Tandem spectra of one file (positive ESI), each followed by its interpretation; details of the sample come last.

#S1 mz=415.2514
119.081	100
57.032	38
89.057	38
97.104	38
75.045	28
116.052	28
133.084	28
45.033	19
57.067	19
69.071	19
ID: Fragments with one fitting formula: 69.071 C5H9+, 57.032 C3H5O+, 45.033 C2H5O+. No confident formula. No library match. Retention 49 s.

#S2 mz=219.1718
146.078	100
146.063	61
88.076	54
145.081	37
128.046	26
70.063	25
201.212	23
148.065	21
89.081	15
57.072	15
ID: Fragments with one fitting formula: 88.076 C4H10NO+. No confident formula. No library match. Retention 81 s.

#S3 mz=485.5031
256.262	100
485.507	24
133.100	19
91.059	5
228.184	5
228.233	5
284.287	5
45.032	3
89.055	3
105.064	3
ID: Candidate ion formulas, none certain: C30H65N2O2+ 0.74. The first would be C30H64N2O2 as [M+H]+. Assuming C30H65N2O2+: fragment formulas: 256.262 C16H34NO+, 228.233 C14H30NO+, 133.100 C10H13+. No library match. Retention 66 s.

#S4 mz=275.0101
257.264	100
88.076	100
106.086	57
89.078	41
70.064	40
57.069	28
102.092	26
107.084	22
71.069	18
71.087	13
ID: Fragments with one fitting formula: 71.087 C5H11+, 70.064 C4H8N+, 57.069 C4H9+. No confident formula. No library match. Retention 82 s.

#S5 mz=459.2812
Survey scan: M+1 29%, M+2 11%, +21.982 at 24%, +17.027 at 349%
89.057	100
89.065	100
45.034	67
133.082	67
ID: Best ion formula, uncertain: C20H43O11+. Much of the strong signal is not assigned to this ion. Retention 85 s.

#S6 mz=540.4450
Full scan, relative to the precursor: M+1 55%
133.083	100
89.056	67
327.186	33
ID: Best ion formula, uncertain: C28H62NO8+. Much of the strong signal is not assigned to this ion. Retention 83 s.

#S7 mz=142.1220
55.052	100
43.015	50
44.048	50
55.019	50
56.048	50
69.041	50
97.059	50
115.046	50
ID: C8H16NO+; most likely C8H15NO as [M+H]+. No structure assigned. Much of the strong signal is not assigned to this ion. Retention 47 s.

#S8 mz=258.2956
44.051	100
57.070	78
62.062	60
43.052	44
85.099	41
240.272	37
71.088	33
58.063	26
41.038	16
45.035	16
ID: Fragments with one fitting formula: 57.070 C4H9+, 41.038 C3H5+. No confident formula. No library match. Retention 70 s.

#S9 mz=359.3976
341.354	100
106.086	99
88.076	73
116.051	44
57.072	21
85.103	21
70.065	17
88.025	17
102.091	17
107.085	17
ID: Fragments with one fitting formula: 106.086 C4H12NO2+, 88.076 C4H10NO+, 70.065 C4H8N+. No confident formula. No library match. Retention 66 s.

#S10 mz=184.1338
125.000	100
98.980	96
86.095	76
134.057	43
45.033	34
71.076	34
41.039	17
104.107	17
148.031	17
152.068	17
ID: C10H18NO2+; most likely C10H18NO2 as [M]+. No structure assigned. Much of the strong signal is not assigned to this ion. The spectrum may be mixed. Retention 44 s.

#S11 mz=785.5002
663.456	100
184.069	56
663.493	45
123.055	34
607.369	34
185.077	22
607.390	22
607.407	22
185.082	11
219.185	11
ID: Best ion formula, uncertain: C50H65N4O4+. This spectrum alone may not be enough to confirm it. Confidence 0.57. The spectrum may be mixed. Retention 57 s.
Peak assignments: m/z 123.055 C6H7N2O+ | m/z 185.082 C10H9N4+ | m/z 219.185 C14H23N2+ | m/z 607.369 C43H47N2O+ (loss of C7H18N2O3) | m/z 607.407 C44H51N2+ (loss of C6H14N2O4)
Candidates for C50H64N4O4 [M+H]+, with the chance of each: CCCC1=C(C)c2cc3nc(cc4[nH]c(c5c6[nH]c(cc1n2)c(CC)c6C(O)=C5)C(CCC(=O)OCC=C(C)CCC=C(C)CCC=C(C)C)C4C)C(C)=C3C(C)O 0.14 | CCC1=C(C)c2cc3[nH]c(c(C)c4nc(c5c6[nH]c(cc1n2)c(CC)c6C(=O)C5)C(CCC(=O)OCC=C(C)CCC=C(C)CCC=C(C)C)C4C)c(C)c3C(C)O 0.13 | CC(C)=CCCC(C)=CCCC(C)=CCOC(=O)CCC1c2nc(cc3[nH]c(cc4nc(cc5[nH]c6c2CC(=O)c6c5C)C(CC(C)C)=C4C)c(C(C)O)c3C)C1C 0.04 | not listed 0.69

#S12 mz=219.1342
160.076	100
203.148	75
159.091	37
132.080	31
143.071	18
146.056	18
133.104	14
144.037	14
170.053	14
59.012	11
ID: Fragments with one fitting formula: 59.012 C2H3O2+. No confident formula. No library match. Retention 52 s.

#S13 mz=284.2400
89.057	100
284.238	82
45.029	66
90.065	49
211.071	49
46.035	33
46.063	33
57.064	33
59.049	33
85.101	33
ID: Fragments with one fitting formula: 85.101 C6H13+, 59.049 C3H7O+. No confident formula. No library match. The spectrum may be mixed. Retention 56 s.

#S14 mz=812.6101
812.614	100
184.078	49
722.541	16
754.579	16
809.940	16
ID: Best ion formula, uncertain: C46H87NO8P+. Retention 85 s.

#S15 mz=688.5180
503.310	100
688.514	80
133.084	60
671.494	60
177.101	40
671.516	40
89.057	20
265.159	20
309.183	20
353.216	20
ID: Best ion formula, uncertain: C34H74NO12+. A better scan would help confirm this. Confidence 0.75. Retention 45 s.
Peak assignments: m/z 133.084 C6H13O3+ | m/z 265.159 C19H21O+ | m/z 309.183 C21H25O2+ | m/z 353.216 C16H33O8+ | m/z 503.310 C22H47O12+ (loss of C12H27N) | m/z 671.494 C34H71O12+ (loss of NH3) | m/z 688.514 C34H74NO12+ (precursor)

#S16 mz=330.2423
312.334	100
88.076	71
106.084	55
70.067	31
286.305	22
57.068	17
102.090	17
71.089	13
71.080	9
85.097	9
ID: Fragments with one fitting formula: 88.076 C4H10NO+, 57.068 C4H9+. No confident formula. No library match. The spectrum may be mixed. Retention 83 s.

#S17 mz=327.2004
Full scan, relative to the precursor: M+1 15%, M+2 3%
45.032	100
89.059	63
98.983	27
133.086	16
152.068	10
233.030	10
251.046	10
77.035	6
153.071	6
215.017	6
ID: Tentatively heptaethylene glycol, OCCOCCOCCOCCOCCOCCOCCO (C14H30O8, [M+H]+). This ion alone may not settle the call. Confidence 0.52. Retention 54 s.
Peak assignments: m/z 45.032 C2H5O+ | m/z 89.059 C4H9O2+ | m/z 133.086 C6H13O3+ (loss of C8H18O5) | m/z 153.071 C12H9+ (loss of C2H22O8)

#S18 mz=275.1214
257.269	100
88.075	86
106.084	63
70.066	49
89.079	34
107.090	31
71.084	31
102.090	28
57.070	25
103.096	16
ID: Fragments with one fitting formula: 88.075 C4H10NO+, 71.084 C5H11+, 70.066 C4H8N+, 57.070 C4H9+. No confident formula. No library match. Retention 67 s.

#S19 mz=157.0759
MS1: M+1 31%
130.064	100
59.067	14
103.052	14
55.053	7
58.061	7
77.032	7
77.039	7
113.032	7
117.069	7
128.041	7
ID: Fragments with one fitting formula: 77.039 C6H5+, 55.053 C4H7+. No confident formula. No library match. Retention 42 s.

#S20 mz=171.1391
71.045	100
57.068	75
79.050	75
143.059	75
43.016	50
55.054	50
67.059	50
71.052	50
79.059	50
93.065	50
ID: Best ion formula, uncertain: C10H19O2+. A better scan would help confirm this. Much of the strong signal is not assigned to this ion. Retention 42 s.

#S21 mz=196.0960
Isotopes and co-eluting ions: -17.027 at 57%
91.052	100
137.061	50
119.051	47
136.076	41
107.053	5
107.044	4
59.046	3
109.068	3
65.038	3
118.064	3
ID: The ion is C10H14NO3+. This ion alone may not settle the call. Much of the strong signal is not assigned to this ion. Retention 46 s.

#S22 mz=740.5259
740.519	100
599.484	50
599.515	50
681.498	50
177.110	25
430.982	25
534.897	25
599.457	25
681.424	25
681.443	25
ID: Best ion formula, uncertain: C41H75NO8P+. A better scan would help confirm this. Retention 71 s.

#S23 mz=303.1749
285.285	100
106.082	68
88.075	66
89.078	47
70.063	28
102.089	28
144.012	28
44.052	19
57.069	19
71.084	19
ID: Fragments with one fitting formula: 88.075 C4H10NO+, 71.084 C5H11+, 57.069 C4H9+. No confident formula. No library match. The spectrum may be mixed. Retention 85 s.

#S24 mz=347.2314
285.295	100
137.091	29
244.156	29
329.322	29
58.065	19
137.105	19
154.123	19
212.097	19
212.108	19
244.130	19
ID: Fragments with one fitting formula: 58.065 C3H8N+. No confident formula. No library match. The spectrum may be mixed. Retention 50 s.

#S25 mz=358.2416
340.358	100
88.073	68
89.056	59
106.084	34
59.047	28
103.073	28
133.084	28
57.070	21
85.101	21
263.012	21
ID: Best ion formula, uncertain: C15H36NO8+. The spectrum may be mixed. Retention 53 s.

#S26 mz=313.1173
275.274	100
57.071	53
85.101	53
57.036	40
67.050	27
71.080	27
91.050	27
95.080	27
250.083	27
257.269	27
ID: Fragments with one fitting formula: 85.101 C6H13+, 57.071 C4H9+. No confident formula. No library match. The spectrum may be mixed. Retention 69 s.

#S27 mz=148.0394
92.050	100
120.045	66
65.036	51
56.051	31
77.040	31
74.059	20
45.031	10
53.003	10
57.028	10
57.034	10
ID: The ion is C8H6NO2+. Retention 44 s.

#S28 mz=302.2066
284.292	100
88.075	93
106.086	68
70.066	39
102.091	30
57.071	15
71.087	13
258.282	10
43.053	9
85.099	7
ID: Best ion formula, uncertain: C14H28N3O4+. This spectrum alone may not be enough to confirm it. Confidence 0.67. The spectrum may be mixed. Retention 66 s.
Peak assignments: m/z 43.053 C3H7+ | m/z 57.071 C4H9+ | m/z 70.066 C4H8N+ | m/z 71.087 C5H11+ | m/z 88.075 C4H10NO+ | m/z 102.091 C5H12NO+ | m/z 106.086 C4H12NO2+ (loss of C10H16N2O2)

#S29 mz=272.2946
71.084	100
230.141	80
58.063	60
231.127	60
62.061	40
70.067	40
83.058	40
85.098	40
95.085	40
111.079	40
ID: Fragments with one fitting formula: 71.084 C5H11+, 62.061 C2H8NO+. No confident formula. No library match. Retention 64 s.

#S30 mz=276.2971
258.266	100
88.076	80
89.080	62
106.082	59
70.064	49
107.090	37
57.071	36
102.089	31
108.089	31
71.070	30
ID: Fragments with one fitting formula: 70.064 C4H8N+, 57.071 C4H9+. No confident formula. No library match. Retention 77 s.

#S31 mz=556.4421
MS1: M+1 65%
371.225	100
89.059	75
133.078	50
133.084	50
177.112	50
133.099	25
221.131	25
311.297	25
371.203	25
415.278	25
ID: [M+NH4]+ of C28H58O9; a weak lead is Octaethylene glycol monododecyl ether, CCCCCCCCCCCCOCCOCCOCCOCCOCCOCCOCCOCCO or something close to it. Confidence 0.52. Retention 83 s.
Peak assignments: m/z 89.059 C4H9O2+ | m/z 133.084 C6H13O3+ | m/z 177.112 C8H17O4+ | m/z 221.131 C17H17+ | m/z 371.225 C16H35O9+ (loss of C12H27N)
Candidates for C28H58O9 [M+NH4]+, with the chance of each: Octaethylene glycol monododecyl ether, CCCCCCCCCCCCOCCOCCOCCOCCOCCOCCOCCOCCO 0.41 | not listed 0.59

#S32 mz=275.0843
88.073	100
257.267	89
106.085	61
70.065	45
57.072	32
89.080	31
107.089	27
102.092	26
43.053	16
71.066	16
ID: Fragments with one fitting formula: 106.085 C4H12NO2+, 102.092 C5H12NO+, 70.065 C4H8N+, 43.053 C3H7+. No confident formula. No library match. Retention 56 s.

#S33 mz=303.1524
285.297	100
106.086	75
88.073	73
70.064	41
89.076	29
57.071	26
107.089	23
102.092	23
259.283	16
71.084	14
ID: Fragments with one fitting formula: 106.086 C4H12NO2+, 102.092 C5H12NO+, 71.084 C5H11+, 70.064 C4H8N+, 57.071 C4H9+. No confident formula. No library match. The spectrum may be mixed. Retention 74 s.

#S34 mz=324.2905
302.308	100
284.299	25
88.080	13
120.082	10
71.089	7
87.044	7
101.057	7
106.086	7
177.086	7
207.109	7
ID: Fragments with one fitting formula: 120.082 C8H10N+, 106.086 C4H12NO2+, 87.044 C4H7O2+. No confident formula. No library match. Retention 70 s.

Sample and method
Organism: Homo sapiens
Instrument: ABI Sciex 6600 TripleTOF
Study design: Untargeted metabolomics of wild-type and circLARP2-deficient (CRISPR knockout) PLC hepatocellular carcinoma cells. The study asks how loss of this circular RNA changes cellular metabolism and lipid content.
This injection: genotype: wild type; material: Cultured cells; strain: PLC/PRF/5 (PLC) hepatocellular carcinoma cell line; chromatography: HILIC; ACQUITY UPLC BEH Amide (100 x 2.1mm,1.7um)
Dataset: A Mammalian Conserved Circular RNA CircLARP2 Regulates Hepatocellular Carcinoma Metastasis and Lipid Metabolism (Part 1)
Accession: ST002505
